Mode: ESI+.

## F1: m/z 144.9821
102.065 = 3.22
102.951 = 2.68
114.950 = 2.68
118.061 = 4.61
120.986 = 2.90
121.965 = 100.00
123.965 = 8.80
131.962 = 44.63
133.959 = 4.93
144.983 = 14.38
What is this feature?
Reads as inorganic or metal-containing ion. Observed at 9.6 min.

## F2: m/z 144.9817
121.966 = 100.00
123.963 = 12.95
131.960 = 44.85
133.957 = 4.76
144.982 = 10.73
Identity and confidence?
Reads as inorganic or metal-containing ion. Observed at 9.6 min.

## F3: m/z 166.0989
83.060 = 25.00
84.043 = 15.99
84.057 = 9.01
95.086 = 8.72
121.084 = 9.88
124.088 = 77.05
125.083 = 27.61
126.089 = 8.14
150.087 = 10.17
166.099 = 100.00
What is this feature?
Precursor loses C2H2O to 124.088. Low-mass fragments fit 95.086 C7H11+, 83.060 C4H7N2+. Observed at 9.6 min.

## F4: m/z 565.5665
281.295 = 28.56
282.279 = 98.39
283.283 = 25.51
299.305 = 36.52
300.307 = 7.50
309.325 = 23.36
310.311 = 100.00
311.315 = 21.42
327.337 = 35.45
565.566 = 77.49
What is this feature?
[M+H]+ of C36H72N2O2; probably N-[2-(hexadecanoylamino)ethyl]octadecanamide, CCCCCCCCCCCCCCCCCC(=O)NCCNC(=O)CCCCCCCCCCCCCCC or a near isomer. Observed at 9.6 min.
Ranked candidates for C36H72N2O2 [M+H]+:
  N-[2-(hexadecanoylamino)ethyl]octadecanamide, CCCCCCCCCCCCCCCCCC(=O)NCCNC(=O)CCCCCCCCCCCCCCC 73%
  other 27%
Assigned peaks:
  m/z 565.566 C36H73N2O2+ precursor
  m/z 327.337 C20H43N2O+
  m/z 310.311 C20H40NO+
  m/z 309.325 C20H41N2+
  m/z 299.305 C18H39N2O+
  m/z 282.279 C18H36NO+
  m/z 281.295 C18H37N2+

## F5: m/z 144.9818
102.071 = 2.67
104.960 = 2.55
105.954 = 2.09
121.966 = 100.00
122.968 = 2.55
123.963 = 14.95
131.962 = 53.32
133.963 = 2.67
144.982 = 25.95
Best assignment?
Reads as inorganic or metal-containing ion. Observed at 9.6 min.

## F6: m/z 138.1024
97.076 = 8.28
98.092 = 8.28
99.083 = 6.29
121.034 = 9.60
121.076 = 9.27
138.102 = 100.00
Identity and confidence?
Ion formula C7H12N3+; adduct and structure open. Observed at 9.7 min.

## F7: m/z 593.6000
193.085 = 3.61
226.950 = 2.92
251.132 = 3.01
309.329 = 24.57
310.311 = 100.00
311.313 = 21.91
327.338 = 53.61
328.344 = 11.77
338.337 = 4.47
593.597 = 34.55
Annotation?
[M+H]+ of C38H76N2O2; a weak lead is CCCCCCCCCCCCCCCCCC(=O)NCCNC(=O)CCCCCCCCCCCCCCCCC or something close to it. This scan alone may not settle the call. Observed at 9.8 min.
Ranked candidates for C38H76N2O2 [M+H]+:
  CCCCCCCCCCCCCCCCCC(=O)NCCNC(=O)CCCCCCCCCCCCCCCCC 60%
  other 40%
Assigned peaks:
  m/z 593.597 C38H77N2O2+ precursor
  m/z 327.338 C20H43N2O+
  m/z 310.311 C20H40NO+

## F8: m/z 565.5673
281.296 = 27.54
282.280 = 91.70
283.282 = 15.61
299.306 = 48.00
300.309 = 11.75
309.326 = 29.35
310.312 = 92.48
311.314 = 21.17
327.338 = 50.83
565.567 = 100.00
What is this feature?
[M+H]+ of C36H72N2O2; probably N-[2-(hexadecanoylamino)ethyl]octadecanamide, CCCCCCCCCCCCCCCCCC(=O)NCCNC(=O)CCCCCCCCCCCCCCC or a near isomer. Likely class: Fatty Acyls. Observed at 9.6 min.
Ranked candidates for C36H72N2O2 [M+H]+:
  N-[2-(hexadecanoylamino)ethyl]octadecanamide, CCCCCCCCCCCCCCCCCC(=O)NCCNC(=O)CCCCCCCCCCCCCCC 73%
  other 27%
Assigned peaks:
  m/z 565.567 C36H73N2O2+ precursor
  m/z 327.338 C20H43N2O+
  m/z 310.312 C20H40NO+
  m/z 309.326 C20H41N2+
  m/z 299.306 C18H39N2O+
  m/z 282.280 C18H36NO+
  m/z 281.296 C18H37N2+

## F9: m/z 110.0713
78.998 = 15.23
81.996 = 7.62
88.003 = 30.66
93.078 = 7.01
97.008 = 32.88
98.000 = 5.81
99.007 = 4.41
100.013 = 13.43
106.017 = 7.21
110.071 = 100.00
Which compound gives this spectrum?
Ion formula C5H8N3+; adduct and structure open. This scan alone may not settle the call. Observed at 9.8 min.

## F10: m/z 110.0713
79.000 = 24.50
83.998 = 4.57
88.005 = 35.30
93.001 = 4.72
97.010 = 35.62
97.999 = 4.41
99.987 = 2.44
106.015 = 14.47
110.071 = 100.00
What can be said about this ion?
Ion C5H8N3+, likely [M+H]+ of C5H7N3; structure open. Observed at 9.8 min.

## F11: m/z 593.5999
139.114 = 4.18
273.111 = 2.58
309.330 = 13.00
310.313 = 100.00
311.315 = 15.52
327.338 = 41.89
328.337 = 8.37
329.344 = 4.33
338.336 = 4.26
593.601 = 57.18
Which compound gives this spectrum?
Ion formula C38H77N2O2+; adduct and structure open. This scan alone may not settle the call. Observed at 9.8 min.

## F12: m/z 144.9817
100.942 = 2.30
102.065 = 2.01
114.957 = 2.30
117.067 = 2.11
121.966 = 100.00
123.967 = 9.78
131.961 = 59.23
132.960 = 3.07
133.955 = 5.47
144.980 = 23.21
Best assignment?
Reads as inorganic or metal-containing ion. Observed at 9.5 min.

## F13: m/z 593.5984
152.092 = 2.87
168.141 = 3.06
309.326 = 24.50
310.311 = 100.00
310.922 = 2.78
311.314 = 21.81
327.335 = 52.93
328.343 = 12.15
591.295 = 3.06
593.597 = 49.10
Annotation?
[M+H]+ of C38H76N2O2; probably CCCCCCCCCCCCCCCCCC(=O)NCCNC(=O)CCCCCCCCCCCCCCCCC or a near isomer. Likely class: Fatty Acyls. Observed at 9.8 min.
Ranked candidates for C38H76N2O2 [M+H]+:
  CCCCCCCCCCCCCCCCCC(=O)NCCNC(=O)CCCCCCCCCCCCCCCCC 73%
  other 27%
Assigned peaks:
  m/z 593.597 C38H77N2O2+ precursor
  m/z 327.335 C20H43N2O+
  m/z 310.311 C20H40NO+
  m/z 309.326 C20H41N2+

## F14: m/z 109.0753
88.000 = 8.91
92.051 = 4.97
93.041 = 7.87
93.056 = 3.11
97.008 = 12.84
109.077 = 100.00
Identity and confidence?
Ion formula probably C6H9N2+. This scan alone may not settle the call. Observed at 9.8 min.

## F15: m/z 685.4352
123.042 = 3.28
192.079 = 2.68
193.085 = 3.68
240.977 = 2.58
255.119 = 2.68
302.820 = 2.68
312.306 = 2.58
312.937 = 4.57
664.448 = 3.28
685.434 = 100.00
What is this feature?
Ion formula probably C42H63NaO4P+. This scan alone may not settle the call. Observed at 9.6 min.

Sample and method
Acquired on: maXis
Run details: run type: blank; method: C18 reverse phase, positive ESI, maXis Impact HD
Project: HMP cultures full set
